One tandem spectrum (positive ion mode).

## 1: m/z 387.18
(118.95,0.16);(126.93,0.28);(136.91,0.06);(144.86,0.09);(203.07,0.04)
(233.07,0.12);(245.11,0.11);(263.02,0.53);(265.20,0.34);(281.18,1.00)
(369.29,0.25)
Tentative composition C22H27O6+. The call may need more than this one scan. Retention 12.8 min.

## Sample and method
Organism or sample type: Celastrus orbiculatus
Acquired on: Thermo LTQ
Project: 20200424 Celastrace orbiculatus CBNU
